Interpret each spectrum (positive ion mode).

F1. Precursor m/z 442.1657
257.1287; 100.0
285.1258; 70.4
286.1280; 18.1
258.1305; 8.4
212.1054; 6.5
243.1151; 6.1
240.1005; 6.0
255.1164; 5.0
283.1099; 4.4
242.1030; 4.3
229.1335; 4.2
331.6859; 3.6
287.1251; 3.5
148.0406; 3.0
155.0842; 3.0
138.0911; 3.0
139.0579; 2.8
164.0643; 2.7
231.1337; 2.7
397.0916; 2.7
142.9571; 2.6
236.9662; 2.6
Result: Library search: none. Tentative formulas, best first: C19H28N3O7S+ (88% of fragment height). Eluted at 188 s.

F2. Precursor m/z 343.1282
241.0965; 100.0 C14H13N2O2+
267.1130; 14.1 C16H15N2O2+ (C2H4O3 lost)
269.0905; 13.3
242.0988; 12.5
311.1060; 7.8
343.1283; 6.3 C18H19N2O5+ precursor
213.0995; 5.7
255.1114; 5.6 C15H15N2O2+ (C3H4O3 lost)
237.1020; 5.5 C15H13N2O+
283.1059; 4.2
270.0950; 3.3
252.0865; 3.3
266.1009; 3.2
287.1447; 3.0
225.1031; 2.9
218.0871; 2.7
285.1196; 2.7
Result: C18H19N2O5+; most likely C18H18N2O5 as [M+H]+. No structure assigned. Estimated probability 0.81. Eluted at 214 s.
Candidates for C18H18N2O5 [M+H]+, with the chance of each: 7% COC(=O)C1=C(N)N(C)c2ccccc2C12C(=O)OC(C)=C2C(C)=O | 6% COC(=O)C1=C(N)OC(C)=C(C(C)=O)C12C(=O)N(C)c1ccccc12 | 87% none of these

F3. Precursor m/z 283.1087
241.0978; 100.0 C14H13N2O2+ (C2H2O lost)
226.0725; 71.4 C13H10N2O2+•
240.0910; 37.3
213.1015; 36.7 C13H13N2O+ (C3H2O2 lost)
212.0951; 27.4 C13H12N2O+•
255.1126; 26.8 C15H15N2O2+ (CO lost)
197.0752; 22.9
198.0831; 21.3
183.0934; 14.0
209.1093; 13.5
242.1001; 13.0
170.1017; 12.7
225.0670; 12.3
211.0865; 11.8 C13H11N2O+ (C3H4O2 lost)
227.1137; 10.8
227.0741; 9.8
214.1110; 9.5
184.1018; 8.4
239.0850; 8.3
199.0788; 7.7
187.0941; 7.1
196.0833; 6.7
Result: Tentative composition C16H15N2O3+. Another ion of the same compound would help confirm this. Estimated probability 0.73. Eluted at 219 s.

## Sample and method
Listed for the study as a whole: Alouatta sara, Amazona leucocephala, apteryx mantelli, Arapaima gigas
Mass spectrometer: maXis
Extract: methanol (100%)
Material: gall bladder
Order: squamata
Method: positive ESI, C18, maXis qTOF
Title: BileAcid - AnimalExtracts 88 positive
